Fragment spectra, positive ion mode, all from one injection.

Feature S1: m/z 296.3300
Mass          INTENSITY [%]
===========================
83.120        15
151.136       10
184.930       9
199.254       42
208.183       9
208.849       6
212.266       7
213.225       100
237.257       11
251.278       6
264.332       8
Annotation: Ion formula probably C20H42N+. Much of the strong signal is not assigned to this ion. Retention time: 2507 s.

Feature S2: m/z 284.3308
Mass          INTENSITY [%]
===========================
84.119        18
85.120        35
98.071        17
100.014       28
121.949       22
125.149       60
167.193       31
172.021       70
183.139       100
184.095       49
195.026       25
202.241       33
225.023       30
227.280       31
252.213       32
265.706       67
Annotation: Ion formula probably C19H42N+. Much of the strong signal is not assigned to this ion. Retention time: 2554 s.

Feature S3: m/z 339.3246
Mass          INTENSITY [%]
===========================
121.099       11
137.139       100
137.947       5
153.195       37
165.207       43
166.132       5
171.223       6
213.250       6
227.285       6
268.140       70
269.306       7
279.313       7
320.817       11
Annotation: Ion formula probably C22H43O2+. This scan alone may not settle the call. Much of the strong signal is not assigned to this ion. Retention time: 2560 s.

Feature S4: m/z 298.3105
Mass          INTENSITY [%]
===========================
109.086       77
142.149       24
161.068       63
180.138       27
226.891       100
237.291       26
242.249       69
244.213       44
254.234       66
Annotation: Ion formula probably C19H40NO+. Much of the strong signal is not assigned to this ion. Retention time: 2584 s.

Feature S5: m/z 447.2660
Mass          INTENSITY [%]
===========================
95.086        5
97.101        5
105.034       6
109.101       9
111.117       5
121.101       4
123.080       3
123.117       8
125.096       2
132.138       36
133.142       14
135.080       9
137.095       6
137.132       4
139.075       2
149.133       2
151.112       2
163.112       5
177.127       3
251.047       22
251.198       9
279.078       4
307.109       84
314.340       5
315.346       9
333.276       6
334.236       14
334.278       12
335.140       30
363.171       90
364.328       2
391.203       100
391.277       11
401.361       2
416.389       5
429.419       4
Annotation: Likely formula C26H39O4P ([M+H]+, ion C26H40O4P+). Retention time: 2613 s.
Assigned peaks: 95.086: C7H11+; 97.101: C7H13+; 105.034: C7H5O+; 109.101: C8H13+; 111.117: C8H15+; 123.117: C9H15+; 135.080: C9H11O+; 137.095: C9H13O+; 163.112: C11H15O+; 251.047: C12H12O4P+; 307.109: C16H20O4P+; 335.140: C18H24O4P+; 363.171: C20H28O4P+ (C6H12 lost); 391.203: C22H32O4P+ (C4H8 lost)

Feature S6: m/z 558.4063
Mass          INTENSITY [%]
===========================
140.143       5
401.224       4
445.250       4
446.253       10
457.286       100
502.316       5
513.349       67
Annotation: Neutral losses: C2H7N to 513.349. By mass alone: 140.143 C9H18N+. Formula: undetermined. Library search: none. Retention time: 2632 s.

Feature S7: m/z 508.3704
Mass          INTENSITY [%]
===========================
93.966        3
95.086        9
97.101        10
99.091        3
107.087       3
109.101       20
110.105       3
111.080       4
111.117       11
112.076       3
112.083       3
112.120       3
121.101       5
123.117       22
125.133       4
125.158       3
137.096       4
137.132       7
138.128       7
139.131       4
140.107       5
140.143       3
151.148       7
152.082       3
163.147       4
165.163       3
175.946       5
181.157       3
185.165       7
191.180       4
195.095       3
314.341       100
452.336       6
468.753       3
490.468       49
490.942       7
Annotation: By mass alone: 151.148 C11H19+, 140.107 C8H14NO+, 138.128 C9H16N+, 137.132 C10H17+, 123.117 C9H15+, 121.101 C9H13+, 111.117 C8H15+, 109.101 C8H13+, 97.101 C7H13+, 95.086 C7H11+. Formula: undetermined. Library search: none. Retention time: 2647 s.

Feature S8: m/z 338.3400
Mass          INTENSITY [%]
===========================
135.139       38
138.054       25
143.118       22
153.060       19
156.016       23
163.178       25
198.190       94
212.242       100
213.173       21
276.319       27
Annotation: Ion formula probably C22H44NO+. This scan alone may not settle the call. Much of the strong signal is not assigned to this ion. Retention time: 2649 s.

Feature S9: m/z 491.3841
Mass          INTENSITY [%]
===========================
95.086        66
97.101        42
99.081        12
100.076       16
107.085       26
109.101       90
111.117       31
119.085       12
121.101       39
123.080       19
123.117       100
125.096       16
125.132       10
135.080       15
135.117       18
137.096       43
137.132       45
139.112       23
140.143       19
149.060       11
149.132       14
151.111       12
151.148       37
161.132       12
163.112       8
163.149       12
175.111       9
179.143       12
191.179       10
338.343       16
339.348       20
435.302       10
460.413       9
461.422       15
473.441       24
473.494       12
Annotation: Ranked ion formulas (unconfirmed): C29H51N2O4+, score 0.50. Under C29H51N2O4+: fragments: 338.343 C22H44NO+, 191.179 C14H23+, 179.143 C12H19O+, 175.111 C12H15O+, 163.149 C12H19+, 163.112 C11H15O+, 161.132 C12H17+, 151.148 C11H19+, 151.111 C10H15O+, 149.132 C11H17+, 149.060 C9H9O2+, 140.143 C9H18N+, 139.112 C9H15O+, 137.132 C10H17+, 137.096 C9H13O+, 135.117 C10H15+, 135.080 C9H11O+, 125.132 C9H17+, 125.096 C8H13O+, 123.117 C9H15+, 123.080 C8H11O+, 121.101 C9H13+, 119.085 C9H11+, 111.117 C8H15+, 109.101 C8H13+, 107.085 C8H11+, 100.076 C5H10NO+, 99.081 C6H11O+, 97.101 C7H13+, 95.086 C7H11+. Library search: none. Retention time: 2651 s.

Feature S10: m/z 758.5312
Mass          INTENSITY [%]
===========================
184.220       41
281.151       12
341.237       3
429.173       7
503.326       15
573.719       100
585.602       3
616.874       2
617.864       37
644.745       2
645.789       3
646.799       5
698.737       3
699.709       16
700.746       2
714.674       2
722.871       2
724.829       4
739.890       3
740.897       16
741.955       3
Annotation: Ion formula probably C41H77NO9P+. Much of the strong signal is not assigned to this ion. Retention time: 2660 s.

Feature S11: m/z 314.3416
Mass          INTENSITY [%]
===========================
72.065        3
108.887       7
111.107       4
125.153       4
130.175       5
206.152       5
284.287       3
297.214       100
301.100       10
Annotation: Ion formula probably C20H44NO+. This scan alone may not settle the call. Much of the strong signal is not assigned to this ion. Retention time: 2661 s.

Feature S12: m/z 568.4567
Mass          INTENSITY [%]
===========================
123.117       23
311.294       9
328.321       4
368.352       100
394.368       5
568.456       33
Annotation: Likely formula C33H61NO6 ([M+H]+, ion C33H62NO6+). Retention time: 2665 s.
Possible structures for C33H61NO6 [M+H]+ (probability): CCCCCCCCCCCCCCCCCC(=O)OCCN1C(C)(C)CC(OC(=O)CCC(=O)O)CC1(C)C (in silico), p=21%; none of these, p=79%
Assigned peaks: 123.117: C9H15+; 311.294: C20H39O2+; 368.352: C23H46NO2+; 394.368: C25H48NO2+; 568.456: C33H62NO6+ precursor

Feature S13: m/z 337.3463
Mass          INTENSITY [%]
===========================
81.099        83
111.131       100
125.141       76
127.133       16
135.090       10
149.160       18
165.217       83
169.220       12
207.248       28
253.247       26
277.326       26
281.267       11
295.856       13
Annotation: Ion formula C23H45O+; adduct and structure open. This scan alone may not settle the call. Much of the strong signal is not assigned to this ion. Retention time: 2676 s.

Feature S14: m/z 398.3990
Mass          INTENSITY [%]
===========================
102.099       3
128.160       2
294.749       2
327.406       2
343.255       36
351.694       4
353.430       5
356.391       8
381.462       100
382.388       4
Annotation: Ion formula probably C25H52NO2+. Much of the strong signal is not assigned to this ion. Retention time: 2707 s.

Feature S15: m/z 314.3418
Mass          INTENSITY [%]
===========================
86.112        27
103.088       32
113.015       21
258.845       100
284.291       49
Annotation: Ion formula probably C20H44NO+. This scan alone may not settle the call. Much of the strong signal is not assigned to this ion. Retention time: 2726 s.

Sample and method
Species: Homo sapiens
Acquired on: LTQ Orbitrap Velos
Study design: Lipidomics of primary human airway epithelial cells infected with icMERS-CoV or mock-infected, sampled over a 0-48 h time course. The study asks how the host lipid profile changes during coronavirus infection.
Time: 48 h
Method: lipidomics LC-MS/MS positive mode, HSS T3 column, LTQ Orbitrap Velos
Treatment: mock infection
Material: primary human airway epithelial cells
Title: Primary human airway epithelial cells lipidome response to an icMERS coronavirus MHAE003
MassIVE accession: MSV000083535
